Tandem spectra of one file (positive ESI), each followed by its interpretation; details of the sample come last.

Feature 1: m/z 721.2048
372.0970 100
182.0255 66
373.0969 44
196.0374 43 C10H7NNaO2+
213.0648 22
106.0683 21 C4H12NS+
196.0775 19 C8H15NNaOS+
105.9148 18
161.0817 17
250.8934 17 C3NaO8S2+
Best ion formula, uncertain: C32H38N6NaO8S2+. Confidence 0.57. It comes off at 193 s.

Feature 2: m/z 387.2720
205.1309 100 C10H18N2NaO+
178.1205 40 C9H17NNaO+
206.1359 27
174.0770 10
179.1268 9 C7H16N4Na+
240.0960 8
311.1869 8
149.1290 8 C6H17N2O2+
189.0739 7 C7H10N4NaO+
198.9803 7
Best ion formula, uncertain: C20H36N4NaO2+. This scan alone may not settle the call. Confidence 0.75. It comes off at 248 s.

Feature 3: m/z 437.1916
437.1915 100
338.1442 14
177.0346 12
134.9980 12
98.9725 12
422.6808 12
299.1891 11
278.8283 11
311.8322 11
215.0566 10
Best ion formula, uncertain: C24H30NaO6+. This scan alone may not settle the call. It comes off at 366 s.

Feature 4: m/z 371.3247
268.2639 100 C17H34NO+
269.2694 26
211.2015 15
123.1182 13
324.3277 11
95.0870 10
257.0675 9
163.0733 9
181.0857 8 C10H13O3+
112.9360 8
Best ion formula, uncertain: C21H43N2O3+. This scan alone may not settle the call. Confidence 0.89. It comes off at 366 s.

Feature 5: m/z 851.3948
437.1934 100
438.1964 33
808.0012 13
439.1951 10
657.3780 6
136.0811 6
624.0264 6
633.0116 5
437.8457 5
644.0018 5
Best ion formula, uncertain: C48H60NaO12+. This scan alone may not settle the call. Confidence 0.71. It comes off at 369 s.

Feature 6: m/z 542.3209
184.0729 100
104.1067 38 C5H14NO+
483.2513 29
146.9810 18 C2H5NaO4P+
484.2536 15
395.4818 15
319.1372 13
172.0007 12
283.1201 10
185.0762 10
Best ion formula, uncertain: C26H50NNaO7P+. Likely class: Glycerophospholipids. Confidence 0.57. It comes off at 396 s.

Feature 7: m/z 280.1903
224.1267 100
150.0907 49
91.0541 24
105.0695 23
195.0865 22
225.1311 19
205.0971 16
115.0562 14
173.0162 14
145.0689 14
Ion formula C16H26NO3+; adduct and structure open. It comes off at 410 s.

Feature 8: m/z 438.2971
266.2848 100 C18H36N+
267.2867 28
284.2952 19 C18H38NO+
84.0790 14
364.2636 11
155.0117 11
285.3035 10
286.2929 9
438.3029 8 C21H45NO6P+ precursor
369.9437 8
Tentatively the lipid LPE O-16:1 (C21H44NO6P, [M+H]+). Confidence 0.60. It comes off at 417 s.

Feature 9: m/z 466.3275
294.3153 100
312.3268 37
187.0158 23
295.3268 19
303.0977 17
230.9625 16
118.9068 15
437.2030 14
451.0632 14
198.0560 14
Best ion formula, uncertain: C23H49NO6P+. It comes off at 458 s.

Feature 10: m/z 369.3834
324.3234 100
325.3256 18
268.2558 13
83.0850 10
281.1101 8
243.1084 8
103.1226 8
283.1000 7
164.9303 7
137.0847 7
Best ion formula, uncertain: C23H49N2O+. It comes off at 473 s.

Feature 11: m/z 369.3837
324.3253 100 C21H42NO+ (loss of C2H7N)
325.3255 16
97.1014 13 C7H13+
326.3394 13
283.1032 13
124.0906 13
264.2821 12
307.2541 12
183.1897 11
123.0830 11
Likely formula C23H48N2O ([M+H]+, ion C23H49N2O+). Confidence 0.72. It comes off at 503 s.
Chance of each structure for C23H48N2O [M+H]+: 0.46 Stearamidopropyl dimethylamine, CCCCCCCCCCCCCCCCCC(=O)NCCCN(C)C | 0.17 N-[3-(dimethylamino)propyl]-16-methylheptadecanamide, CC(C)CCCCCCCCCCCCCCC(=O)NCCCN(C)C | 0.04 N-[1-(dimethylamino)propan-2-yl]octadecanamide, CCCCCCCCCCCCCCCCCC(=O)NC(C)CN(C)C | 0.33 none of these

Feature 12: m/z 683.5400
353.2649 100 C19H38NaO4+
354.2691 43
351.2454 24
232.1297 9
352.2514 9
352.2850 9
321.2817 7
349.2644 7
94.9037 7
353.3057 7 C22H41O3+
Ion formula C38H76NaO8+; adduct and structure open. This scan alone may not settle the call. Confidence 0.93. It comes off at 510 s.

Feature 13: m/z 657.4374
323.1842 100 C18H27O5+
267.1242 76 C14H19O5+
415.1729 55 C23H27O7+
528.3002 24
324.1864 23
433.1866 20 C23H29O8+
268.1300 19
471.2347 18 C27H35O7+
219.1732 17 C15H23O+
527.3041 15
Tentatively CC(C)(C)c1cc(CCC(=O)OCC(CO)(CO)COC(=O)CCc2cc(C(C)(C)C)c(O)c(C(C)(C)C)c2)cc(C(C)(C)C)c1O (C39H60O8, [M+H]+). Likely class: Benzene and substituted derivatives. Confidence 0.61. It comes off at 516 s.
Chance of each structure for C39H60O8 [M+H]+: 0.61 CC(C)(C)c1cc(CCC(=O)OCC(CO)(CO)COC(=O)CCc2cc(C(C)(C)C)c(O)c(C(C)(C)C)c2)cc(C(C)(C)C)c1O | 0.07 CC(C)(C)c1cc(CCC(=O)OCC(C)(COC(=O)CCc2cc(C(C)(C)C)c(O)c(C(C)(C)C)c2)C(O)O)cc(C(C)(C)C)c1O | 0.32 none of these

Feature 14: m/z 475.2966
363.1739 100 C20H28O4P+
307.1099 96 C16H20O4P+
251.0470 91 C12H12O4P+
364.1772 28
233.1302 15 C11H22O3P+
358.1444 15
363.2400 15
120.0844 14
132.1034 14
252.0488 14
Best ion formula, uncertain: C28H44O4P+. Likely class: Organic phosphoric acids and derivatives. Confidence 0.88. It comes off at 520 s.
Chance of each structure for C28H43O4P [M+H]+: 0.29 CC(C)(C)CC(C)(C)c1ccc(OP(=O)(O)Oc2ccc(C(C)(C)CC(C)(C)C)cc2)cc1 | 0.11 bis(4-tert-butylphenyl) 2-ethylhexyl phosphate, CCCCC(CC)COP(=O)(Oc1ccc(C(C)(C)C)cc1)Oc1ccc(C(C)(C)C)cc1 | 0.08 bis(4-octylphenyl) hydrogen phosphate, CCCCCCCCc1ccc(OP(=O)(O)Oc2ccc(CCCCCCCC)cc2)cc1 | 0.06 bis(2,4-ditert-butylphenyl) hydrogen phosphate, CC(C)(C)c1ccc(OP(=O)(O)Oc2ccc(C(C)(C)C)cc2C(C)(C)C)c(C(C)(C)C)c1 | 0.04 2-hexyldecyl diphenyl phosphate, CCCCCCCCC(CCCCCC)COP(=O)(Oc1ccccc1)Oc1ccccc1 | 0.42 none of these

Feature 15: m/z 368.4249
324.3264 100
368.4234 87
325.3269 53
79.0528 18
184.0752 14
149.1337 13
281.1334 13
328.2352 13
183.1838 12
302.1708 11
Best ion formula, uncertain: C25H54N+. Much of the strong signal is not assigned to this ion. It comes off at 523 s.

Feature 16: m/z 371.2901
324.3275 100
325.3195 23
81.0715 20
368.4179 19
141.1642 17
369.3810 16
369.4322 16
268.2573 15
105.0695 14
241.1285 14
Fragments with one fitting formula: 141.1642 C10H21+, 105.0695 C8H9+. It comes off at 546 s.

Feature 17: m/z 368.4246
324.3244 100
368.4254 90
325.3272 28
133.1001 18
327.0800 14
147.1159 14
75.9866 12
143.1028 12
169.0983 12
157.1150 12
Best ion formula, uncertain: C25H54N+. Much of the strong signal is not assigned to this ion. It comes off at 568 s.

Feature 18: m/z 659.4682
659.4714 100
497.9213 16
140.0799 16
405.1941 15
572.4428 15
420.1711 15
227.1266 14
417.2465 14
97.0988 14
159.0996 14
Best ion formula, uncertain: C34H68NaO10+. Another ion of the same compound would help confirm this. Much of the strong signal is not assigned to this ion. It comes off at 577 s.

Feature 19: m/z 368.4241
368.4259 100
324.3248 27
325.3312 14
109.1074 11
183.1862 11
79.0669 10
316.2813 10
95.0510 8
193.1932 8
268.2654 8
Best ion formula, uncertain: C25H54N+. This scan alone may not settle the call. It comes off at 599 s.

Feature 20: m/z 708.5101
551.3262 100 C39H44NaO+
607.3905 64 C43H52NaO+
495.2654 61 C35H36NaO+
663.4500 55 C47H60NaO+ (loss of C2H7N)
664.4536 33
496.2568 23
608.3965 21
552.3302 20
401.3337 16
706.5400 15
Best ion formula, uncertain: C49H67NNaO+. This scan alone may not settle the call. Confidence 0.77. It comes off at 605 s.

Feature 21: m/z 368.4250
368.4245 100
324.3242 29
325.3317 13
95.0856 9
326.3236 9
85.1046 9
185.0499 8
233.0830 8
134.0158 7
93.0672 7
Best ion formula, uncertain: C25H54N+. It comes off at 631 s.

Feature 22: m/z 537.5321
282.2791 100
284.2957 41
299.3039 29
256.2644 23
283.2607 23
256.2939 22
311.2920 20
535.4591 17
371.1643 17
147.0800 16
Best ion formula, uncertain: C34H69N2O2+. This scan alone may not settle the call. It comes off at 640 s.

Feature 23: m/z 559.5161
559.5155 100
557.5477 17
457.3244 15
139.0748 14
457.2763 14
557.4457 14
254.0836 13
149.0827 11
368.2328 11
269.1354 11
Best ion formula, uncertain: C34H68N2NaO2+. Another ion of the same compound would help confirm this. It comes off at 642 s.

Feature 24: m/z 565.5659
310.3111 100 C20H40NO+
282.2794 51 C18H36NO+
283.2839 38
281.2935 28 C18H37N2+
311.3140 27
309.3258 24 C20H41N2+
327.3378 23 C20H43N2O+
328.3445 18
562.3309 15
299.3054 13 C18H39N2O+
Best ion formula, uncertain: C36H73N2O2+. Confidence 0.81. It comes off at 655 s.
Chance of each structure for C36H72N2O2 [M+H]+: 0.20 N-[2-(hexadecanoylamino)ethyl]octadecanamide, CCCCCCCCCCCCCCCCCC(=O)NCCNC(=O)CCCCCCCCCCCCCCC | 0.17 N-[4-(hexadecanoylamino)butyl]hexadecanamide, CCCCCCCCCCCCCCCC(=O)NCCCCNC(=O)CCCCCCCCCCCCCCC | 0.63 none of these

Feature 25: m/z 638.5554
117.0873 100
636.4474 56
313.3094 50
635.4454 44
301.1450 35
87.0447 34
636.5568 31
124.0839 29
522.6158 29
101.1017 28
Fragments with one fitting formula: 87.0447 C4H7O2+. It comes off at 663 s.

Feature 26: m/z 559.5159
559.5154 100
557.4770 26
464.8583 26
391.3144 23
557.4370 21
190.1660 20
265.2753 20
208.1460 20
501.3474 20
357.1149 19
Best ion formula, uncertain: C34H68N2NaO2+. Another ion of the same compound would help confirm this. Much of the strong signal is not assigned to this ion. It comes off at 676 s.

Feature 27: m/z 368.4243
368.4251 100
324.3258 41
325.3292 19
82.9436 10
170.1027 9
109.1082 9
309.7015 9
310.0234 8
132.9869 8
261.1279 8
Best ion formula, uncertain: C25H54N+. It comes off at 697 s.

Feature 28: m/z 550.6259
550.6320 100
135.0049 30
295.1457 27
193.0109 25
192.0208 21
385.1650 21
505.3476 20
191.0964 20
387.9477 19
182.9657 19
Best ion formula, uncertain: C38H80N+. This scan alone may not settle the call. Much of the strong signal is not assigned to this ion. It comes off at 731 s.

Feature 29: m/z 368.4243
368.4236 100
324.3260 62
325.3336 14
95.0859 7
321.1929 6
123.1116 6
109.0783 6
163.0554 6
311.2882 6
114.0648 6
Best ion formula, uncertain: C25H54N+. This scan alone may not settle the call. It comes off at 759 s.

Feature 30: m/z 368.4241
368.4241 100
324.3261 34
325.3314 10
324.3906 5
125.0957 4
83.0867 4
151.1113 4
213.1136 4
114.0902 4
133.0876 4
Best ion formula, uncertain: C25H54N+. This scan alone may not settle the call. It comes off at 788 s.

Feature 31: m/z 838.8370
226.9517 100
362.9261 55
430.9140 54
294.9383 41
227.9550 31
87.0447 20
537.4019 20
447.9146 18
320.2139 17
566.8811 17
Likely salt cluster ion: C12H12O24Na13+. This scan alone may not settle the call. Confidence 0.70. It comes off at 793 s.

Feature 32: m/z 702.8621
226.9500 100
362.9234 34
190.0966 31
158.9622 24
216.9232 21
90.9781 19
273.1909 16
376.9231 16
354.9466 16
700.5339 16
Likely salt cluster ion: C10H6O16F6Na9+. This scan alone may not settle the call. Confidence 0.89. It comes off at 794 s.

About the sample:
Source: Mus musculus
Mass spectrometer: maXis
Run details: health: healthy; extract: ethanol-water (9:1); genotype: germ free; method: extraction ethanol-water (9:1); C18 positive ESI; sex: female
Study: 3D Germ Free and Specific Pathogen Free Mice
